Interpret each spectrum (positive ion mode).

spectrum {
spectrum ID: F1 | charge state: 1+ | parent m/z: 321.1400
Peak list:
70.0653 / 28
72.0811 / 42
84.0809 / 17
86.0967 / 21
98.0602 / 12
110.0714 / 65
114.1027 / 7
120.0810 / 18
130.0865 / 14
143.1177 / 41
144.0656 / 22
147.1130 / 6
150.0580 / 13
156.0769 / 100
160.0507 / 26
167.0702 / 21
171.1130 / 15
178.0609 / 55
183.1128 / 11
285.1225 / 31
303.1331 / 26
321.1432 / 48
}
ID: By mass alone: 144.0656 C6H10NO3+, 130.0865 C6H12NO2+, 120.0810 C8H10N+, 98.0602 C5H8NO+, 86.0967 C5H12N+, 84.0809 C5H10N+, 72.0811 C4H10N+, 70.0653 C4H8N+. RT = 1.1 min

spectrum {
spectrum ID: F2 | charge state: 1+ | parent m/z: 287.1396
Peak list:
70.0654 / 24 = C4H8N+
72.0810 / 49 = C4H10N+
81.0700 / 9 = C6H9+
84.0809 / 18 = C5H10N+
86.0966 / 29 = C5H12N+
95.0856 / 22 = C7H11+ loss of C9H8N2O3
100.0756 / 8 = C5H10NO+ loss of C11H9NO2
116.0705 / 32 = C5H10NO2+ loss of C11H9NO
121.0648 / 100 = C8H9O+ loss of C8H10N2O2
122.0682 / 8
129.1022 / 11 = C6H13N2O+ loss of C10H6O2
143.1184 / 19
167.0815 / 4 = C8H11N2O2+ loss of C8H8O
171.1130 / 23 = C8H15N2O2+ loss of C8H4O
171.1491 / 11
173.0922 / 22 = C7H13N2O3+ loss of C9H6
176.1075 / 4 = C11H14NO+ loss of C5H5NO2
189.1234 / 11
204.1023 / 7 = C12H14NO2+ loss of C4H5NO
210.0582 / 22
270.0915 / 10
287.1413 / 21 = precursor
}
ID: Tentative composition C16H19N2O3+. RT = 1.2 min

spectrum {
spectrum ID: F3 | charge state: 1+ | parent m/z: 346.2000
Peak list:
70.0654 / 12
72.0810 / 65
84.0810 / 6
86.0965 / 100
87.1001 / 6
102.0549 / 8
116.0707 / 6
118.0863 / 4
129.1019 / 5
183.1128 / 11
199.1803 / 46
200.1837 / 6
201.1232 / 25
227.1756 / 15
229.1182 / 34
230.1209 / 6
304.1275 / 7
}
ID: By mass alone: 116.0707 C5H10NO2+, 102.0549 C4H8NO2+, 86.0965 C5H12N+, 84.0810 C5H10N+, 72.0810 C4H10N+, 70.0654 C4H8N+. RT = 1.5 min

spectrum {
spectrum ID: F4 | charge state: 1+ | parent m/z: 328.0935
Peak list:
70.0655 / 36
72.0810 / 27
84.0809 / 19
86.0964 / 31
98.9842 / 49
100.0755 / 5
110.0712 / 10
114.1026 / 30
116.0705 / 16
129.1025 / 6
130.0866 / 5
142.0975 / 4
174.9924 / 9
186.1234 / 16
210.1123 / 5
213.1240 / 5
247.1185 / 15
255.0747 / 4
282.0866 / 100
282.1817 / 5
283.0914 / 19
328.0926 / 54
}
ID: By mass alone: 116.0705 C5H10NO2+, 110.0712 C5H8N3+, 86.0964 C5H12N+, 84.0809 C5H10N+, 72.0810 C4H10N+, 70.0655 C4H8N+. RT = 1.5 min

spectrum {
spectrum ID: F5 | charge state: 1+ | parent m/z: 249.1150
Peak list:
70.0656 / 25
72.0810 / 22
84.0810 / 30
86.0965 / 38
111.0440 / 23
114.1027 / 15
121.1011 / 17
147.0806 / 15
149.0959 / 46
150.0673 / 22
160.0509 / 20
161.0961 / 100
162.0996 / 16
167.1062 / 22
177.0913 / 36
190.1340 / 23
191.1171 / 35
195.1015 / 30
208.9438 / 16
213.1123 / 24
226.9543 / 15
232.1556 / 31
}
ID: By mass alone: 121.1011 C9H13+, 84.0810 C5H10N+, 70.0656 C4H8N+. Formula candidates: C14H18ClN2+ 0.22. RT = 1.5 min

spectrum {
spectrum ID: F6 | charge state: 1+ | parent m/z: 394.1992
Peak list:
70.0654 / 15 = C4H8N+
72.0811 / 59 = C4H10N+
74.0603 / 10 = C3H8NO+
84.0447 / 4 = C4H6NO+
84.0809 / 13 = C5H10N+
86.0964 / 14 = C5H12N+
110.0713 / 4 = C5H8N3+
119.0813 / 5 = C4H11N2O2+
120.0807 / 100 = C8H10N+
121.0843 / 9
129.1024 / 13 = C6H13N2O+
148.0607 / 11 = C5H10NO4+
219.1494 / 65 = C13H19N2O+ loss of C6H9NO5
220.1532 / 4
247.1449 / 20 = C14H19N2O2+ loss of C5H9NO4
295.1277 / 10 = C14H19N2O5+ loss of C5H9NO
}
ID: Likely formula C19H27N3O6 ([M+H]+, ion C19H28N3O6+). A better scan would help confirm this. RT = 1.5 min.
Chance of each structure for C19H27N3O6 [M+H]+: Phe-Val-Glu, CC(C)C(NC(=O)C(N)Cc1ccccc1)C(=O)NC(CCC(=O)O)C(=O)O: 17%; Val-Phe-Glu, CC(C)C(N)C(=O)NC(Cc1ccccc1)C(=O)NC(CCC(=O)O)C(=O)O: 4%; none of these: 79%

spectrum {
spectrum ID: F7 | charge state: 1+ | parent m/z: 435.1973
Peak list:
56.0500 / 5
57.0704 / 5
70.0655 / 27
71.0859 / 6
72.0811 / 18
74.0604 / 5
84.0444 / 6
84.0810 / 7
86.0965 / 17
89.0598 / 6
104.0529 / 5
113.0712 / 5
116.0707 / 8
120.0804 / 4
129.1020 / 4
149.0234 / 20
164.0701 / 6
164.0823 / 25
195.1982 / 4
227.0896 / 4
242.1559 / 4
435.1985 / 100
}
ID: By mass alone: 120.0804 C8H10N+, 116.0707 C5H10NO2+, 113.0712 C5H9N2O+, 89.0598 C4H9O2+, 86.0965 C5H12N+, 84.0810 C5H10N+, 84.0444 C4H6NO+, 74.0604 C3H8NO+, 72.0811 C4H10N+, 71.0859 C5H11+, 70.0655 C4H8N+, 57.0704 C4H9+, 56.0500 C3H6N+. RT = 1.6 min

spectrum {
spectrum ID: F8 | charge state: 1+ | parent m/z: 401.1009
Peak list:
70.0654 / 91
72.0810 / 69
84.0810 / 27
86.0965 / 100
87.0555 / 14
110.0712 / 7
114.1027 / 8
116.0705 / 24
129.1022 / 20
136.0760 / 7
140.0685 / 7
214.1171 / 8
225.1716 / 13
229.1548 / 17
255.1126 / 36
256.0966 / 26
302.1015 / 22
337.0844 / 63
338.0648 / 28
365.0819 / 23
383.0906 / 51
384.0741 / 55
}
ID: Mass differences fit NH3 to 384.0741, H2O to 383.0906, CH2O2 + H2O to 337.0844. Formula candidates: C16H21N2O8S+ 0.87. The first would be C16H20N2O8S as [M+H]+. Under C16H21N2O8S+: peaks explained: 384.0741 C16H18NO8S+, 383.0906 C16H19N2O7S+, 365.0819 C16H17N2O6S+, 337.0844 C15H17N2O5S+, 302.1015 C16H16NO5+, 256.0966 C15H14NO3+, 255.1126 C15H15N2O2+, 136.0760 C8H10NO+, 129.1022 C6H13N2O+, 116.0705 C5H10NO2+, 87.0555 C3H7N2O+, 86.0965 C5H12N+, 84.0810 C5H10N+, 72.0810 C4H10N+, 70.0654 C4H8N+. RT = 1.6 min

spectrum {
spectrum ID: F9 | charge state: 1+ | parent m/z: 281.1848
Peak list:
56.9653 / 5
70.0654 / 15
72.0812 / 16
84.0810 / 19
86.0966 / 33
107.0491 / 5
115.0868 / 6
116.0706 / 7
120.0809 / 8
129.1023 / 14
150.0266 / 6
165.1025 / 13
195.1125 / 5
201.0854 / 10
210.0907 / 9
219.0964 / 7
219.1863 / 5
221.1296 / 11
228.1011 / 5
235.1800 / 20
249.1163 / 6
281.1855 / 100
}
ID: Mass differences fit CH2O2 to 235.1800. Formula candidates: C15H25N2O3+ 0.62. The first would be C15H24N2O3 as [M+H]+. Under C15H25N2O3+: fragments: 235.1800 C14H23N2O+, 221.1296 C12H17N2O2+, 219.1863 C14H23N2+, 195.1125 C10H15N2O2+, 165.1025 C9H13N2O+, 129.1023 C6H13N2O+, 120.0809 C8H10N+, 116.0706 C5H10NO2+, 115.0868 C5H11N2O+, 107.0491 C7H7O+, 86.0966 C5H12N+, 84.0810 C5H10N+, 72.0812 C4H10N+, 70.0654 C4H8N+. RT = 1.7 min

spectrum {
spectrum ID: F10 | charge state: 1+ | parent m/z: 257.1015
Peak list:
72.0811 / 7
86.0966 / 6
135.0804 / 12 = C9H11O+ loss of C3H6O5
147.0804 / 10 = C10H11O+ loss of C2H6O5
149.0965 / 5 = C10H13O+ loss of C2H4O5
151.0753 / 6 = C9H11O2+ loss of C3H6O4
170.1541 / 8
175.0756 / 10 = C11H11O2+ loss of CH6O4
193.0860 / 100 = C11H13O3+ loss of CH2O2 + H2O
194.0894 / 13
195.1018 / 5 = C11H15O3+ loss of CH2O3
203.0703 / 7 = C12H11O3+ loss of 3 H2O
239.0914 / 30 = C12H15O5+ loss of H2O
240.0953 / 5
}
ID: Likely formula C12H16O6 ([M+H]+, ion C12H17O6+). RT = 1.8 min

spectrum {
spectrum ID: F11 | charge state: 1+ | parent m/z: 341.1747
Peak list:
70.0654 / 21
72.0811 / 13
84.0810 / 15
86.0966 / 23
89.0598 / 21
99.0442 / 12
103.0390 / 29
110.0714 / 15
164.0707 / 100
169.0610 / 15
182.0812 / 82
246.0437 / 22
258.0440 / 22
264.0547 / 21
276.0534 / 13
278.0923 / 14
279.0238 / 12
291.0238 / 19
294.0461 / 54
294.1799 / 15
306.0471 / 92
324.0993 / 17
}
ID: By mass alone: 103.0390 C4H7O3+, 99.0442 C5H7O2+, 89.0598 C4H9O2+, 86.0966 C5H12N+, 84.0810 C5H10N+, 72.0811 C4H10N+, 70.0654 C4H8N+. RT = 1.9 min

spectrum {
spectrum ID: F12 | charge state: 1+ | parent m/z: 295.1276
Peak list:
55.0548 / 8 = C4H7+
69.0703 / 12 = C5H9+
70.0653 / 12 = C4H8N+
72.0811 / 16 = C4H10N+
76.0395 / 8 = C2H6NO2+
82.0652 / 9 = C5H8N+
83.0494 / 4 = C5H7O+
84.0810 / 14 = C5H10N+
86.0965 / 16 = C5H12N+
97.0650 / 5 = C6H9O+ loss of C8H10N2O4
100.0758 / 25 = C5H10NO+ loss of C9H9NO4
101.0597 / 23 = C5H9O2+ loss of C9H10N2O3
107.0493 / 12 = C7H7O+ loss of C7H12N2O4
120.0810 / 5 = C8H10N+ loss of C6H9NO5
123.0916 / 28 = C7H11N2+ loss of C7H8O5
124.0953 / 4
129.1027 / 5 = C6H13N2O+ loss of C8H6O4
136.0758 / 15 = C8H10NO+ loss of C6H9NO4
195.0764 / 12 = C9H11N2O3+ loss of C5H8O2
196.0976 / 4 = C10H14NO3+ loss of C4H5NO2
217.0849 / 4 = C13H13O3+ loss of CH6N2O2
295.1286 / 100 = precursor
}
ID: Tentative composition C14H19N2O5+. RT = 1.9 min

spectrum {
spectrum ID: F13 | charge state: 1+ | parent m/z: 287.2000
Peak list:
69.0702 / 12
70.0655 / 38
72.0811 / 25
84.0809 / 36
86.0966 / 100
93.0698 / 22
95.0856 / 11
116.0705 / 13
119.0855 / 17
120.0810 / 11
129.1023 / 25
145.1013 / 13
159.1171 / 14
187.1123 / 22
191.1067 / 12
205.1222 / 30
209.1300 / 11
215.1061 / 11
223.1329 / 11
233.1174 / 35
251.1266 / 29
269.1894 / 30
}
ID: Mass differences fit H2O to 269.1894. By mass alone: 159.1171 C12H15+, 145.1013 C11H13+, 119.0855 C9H11+, 95.0856 C7H11+, 93.0698 C7H9+, 86.0966 C5H12N+, 84.0809 C5H10N+, 72.0811 C4H10N+, 70.0655 C4H8N+, 69.0702 C5H9+. RT = 1.9 min

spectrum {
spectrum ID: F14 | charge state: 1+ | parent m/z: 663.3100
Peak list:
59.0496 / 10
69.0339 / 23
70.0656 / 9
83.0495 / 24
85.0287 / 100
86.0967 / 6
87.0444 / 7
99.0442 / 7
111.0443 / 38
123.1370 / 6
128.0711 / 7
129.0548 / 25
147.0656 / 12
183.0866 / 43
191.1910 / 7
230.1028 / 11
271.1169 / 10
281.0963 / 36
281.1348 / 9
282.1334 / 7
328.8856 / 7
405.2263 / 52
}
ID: By mass alone: 129.0548 C6H9O3+, 128.0711 C6H10NO2+, 111.0443 C6H7O2+, 99.0442 C5H7O2+, 87.0444 C4H7O2+, 86.0967 C5H12N+, 85.0287 C4H5O2+, 83.0495 C5H7O+, 70.0656 C4H8N+, 69.0339 C4H5O+, 59.0496 C3H7O+. RT = 2.0 min

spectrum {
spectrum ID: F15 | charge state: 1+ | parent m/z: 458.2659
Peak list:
70.0655 / 34 = C4H8N+
72.0811 / 44 = C4H10N+
84.0808 / 16 = C5H10N+
86.0967 / 48 = C5H12N+
116.0706 / 16 = C5H10NO2+
120.0811 / 5 = C8H10N+
122.0964 / 7 = C8H12N+
129.1024 / 7 = C6H13N2O+
134.0595 / 22 = C8H8NO+
152.0707 / 100 = C8H10NO2+
153.0738 / 7
154.0866 / 21 = C8H12NO2+
180.1016 / 34 = C10H14NO2+
182.0815 / 7 = C9H12NO3+
182.1175 / 64 = C10H16NO2+
215.1391 / 14 = C10H19N2O3+
243.1341 / 6 = C11H19N2O4+
247.1814 / 16 = C15H23N2O+
305.1861 / 6 = C17H25N2O3+ loss of C8H11NO2
307.2013 / 48 = C17H27N2O3+ loss of C8H9NO2
308.2041 / 12
458.2693 / 22 = precursor
}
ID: Tentative composition C25H36N3O5+. RT = 2.1 min

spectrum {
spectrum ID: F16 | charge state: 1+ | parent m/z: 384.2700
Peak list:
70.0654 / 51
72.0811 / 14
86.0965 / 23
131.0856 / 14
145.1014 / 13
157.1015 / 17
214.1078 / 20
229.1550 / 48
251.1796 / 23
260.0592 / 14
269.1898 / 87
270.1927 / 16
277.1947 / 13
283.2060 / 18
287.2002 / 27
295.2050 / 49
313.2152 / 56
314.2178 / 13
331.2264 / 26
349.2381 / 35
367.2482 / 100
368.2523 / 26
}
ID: By mass alone: 157.1015 C12H13+, 145.1014 C11H13+, 131.0856 C10H11+, 86.0965 C5H12N+, 72.0811 C4H10N+, 70.0654 C4H8N+. RT = 2.1 min

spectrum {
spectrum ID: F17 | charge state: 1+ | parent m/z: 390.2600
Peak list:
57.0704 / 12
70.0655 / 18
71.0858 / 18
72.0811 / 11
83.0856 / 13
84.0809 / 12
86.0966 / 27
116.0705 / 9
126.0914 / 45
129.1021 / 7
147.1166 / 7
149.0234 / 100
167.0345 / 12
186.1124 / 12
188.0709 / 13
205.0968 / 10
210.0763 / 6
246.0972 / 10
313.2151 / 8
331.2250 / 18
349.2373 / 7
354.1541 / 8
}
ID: By mass alone: 147.1166 C11H15+, 126.0914 C7H12NO+, 116.0705 C5H10NO2+, 86.0966 C5H12N+, 84.0809 C5H10N+, 83.0856 C6H11+, 72.0811 C4H10N+, 71.0858 C5H11+, 70.0655 C4H8N+, 57.0704 C4H9+. RT = 2.2 min

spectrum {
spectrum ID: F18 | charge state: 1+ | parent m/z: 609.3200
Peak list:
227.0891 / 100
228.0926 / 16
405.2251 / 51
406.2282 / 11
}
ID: Formula candidates: C31H49N2O8S+ 0.08. RT = 2.2 min

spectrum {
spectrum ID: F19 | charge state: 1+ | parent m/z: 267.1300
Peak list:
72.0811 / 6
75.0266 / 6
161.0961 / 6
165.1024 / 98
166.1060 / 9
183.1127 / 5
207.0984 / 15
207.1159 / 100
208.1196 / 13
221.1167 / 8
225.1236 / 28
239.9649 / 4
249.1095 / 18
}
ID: By mass alone: 72.0811 C4H10N+. RT = 2.4 min

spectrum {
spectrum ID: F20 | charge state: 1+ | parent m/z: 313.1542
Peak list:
86.0966 / 5 = C5H12N+
111.0441 / 5 = C6H7O2+
120.0808 / 100 = C8H10N+ loss of C10H11NO3
121.0842 / 9
145.1012 / 5 = C11H13+ loss of C7H8N2O3
149.0961 / 4 = C10H13O+ loss of C8H8N2O2
166.0865 / 8 = C9H12NO2+ loss of C9H9NO
189.1272 / 9 = C13H17O+ loss of C5H4N2O2
191.1067 / 9 = C12H15O2+ loss of C6H6N2O
193.0859 / 7 = C11H13O3+ loss of C7H8N2
207.1173 / 7 = C16H15+ loss of C2H6N2O3
221.1326 / 6 = C17H17+ loss of CH4N2O3
249.1638 / 32
250.1667 / 7
251.1276 / 15
267.1742 / 18
295.1687 / 11
}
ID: Likely Phe-Phe, NC(Cc1ccccc1)C(=O)NC(Cc1ccccc1)C(=O)O or a close isomer (C18H20N2O3, [M+H]+). Class: Carboxylic acids and derivatives. RT = 2.4 min.
Chance of each structure for C18H20N2O3 [M+H]+: Phe-Phe, NC(Cc1ccccc1)C(=O)NC(Cc1ccccc1)C(=O)O: 80%; none of these: 20%

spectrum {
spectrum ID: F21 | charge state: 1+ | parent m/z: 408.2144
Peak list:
69.0705 / 7 = C5H9+
70.0654 / 12 = C4H8N+
72.0810 / 13 = C4H10N+
84.0448 / 9 = C4H6NO+
84.0810 / 10 = C5H10N+
86.0966 / 100 = C5H12N+
87.1000 / 5
102.0557 / 6 = C4H8NO2+
116.0711 / 8 = C5H10NO2+
120.0808 / 26 = C8H10N+
126.0918 / 6 = C7H12NO+
129.1029 / 8 = C6H13N2O+
132.1026 / 7 = C6H14NO2+
166.0862 / 19 = C9H12NO2+
196.1452 / 6 = C10H18N3O+
197.1305 / 9
215.1394 / 35 = C10H19N2O3+ loss of C10H11NO3
231.1130 / 11 = C13H15N2O2+ loss of C7H15NO4
243.1348 / 28 = C11H19N2O4+ loss of C9H11NO2
253.1972 / 6
277.1185 / 10 = C14H17N2O4+ loss of C6H13NO2
389.2213 / 12
}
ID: Tentatively Ile-Glu-Phe, CCC(C)C(N)C(=O)NC(CCC(=O)O)C(=O)NC(Cc1ccccc1)C(=O)O or a related isomer (C20H29N3O6, [M+H]+). RT = 2.4 min.
Chance of each structure for C20H29N3O6 [M+H]+: Ile-Glu-Phe, CCC(C)C(N)C(=O)NC(CCC(=O)O)C(=O)NC(Cc1ccccc1)C(=O)O: 34%; Leu-Glu-Phe, CC(C)CC(N)C(=O)NC(CCC(=O)O)C(=O)NC(Cc1ccccc1)C(=O)O: 9%; Glu-Ile-Phe, CCC(C)C(NC(=O)C(N)CCC(=O)O)C(=O)NC(Cc1ccccc1)C(=O)O: 4%; none of these: 53%

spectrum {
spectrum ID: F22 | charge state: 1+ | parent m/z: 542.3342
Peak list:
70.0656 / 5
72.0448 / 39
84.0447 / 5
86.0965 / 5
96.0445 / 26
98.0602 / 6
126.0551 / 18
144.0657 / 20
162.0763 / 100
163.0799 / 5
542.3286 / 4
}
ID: By mass alone: 144.0657 C6H10NO3+, 126.0551 C6H8NO2+, 98.0602 C5H8NO+, 96.0445 C5H6NO+, 72.0448 C3H6NO+. Formula candidates: C28H48NO9+ 0.31. RT = 2.6 min

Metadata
Sample origin: Rattus norvegicus
Instrument: Q Exactive
Material: feces
Title: ONR RatStudy
Accession: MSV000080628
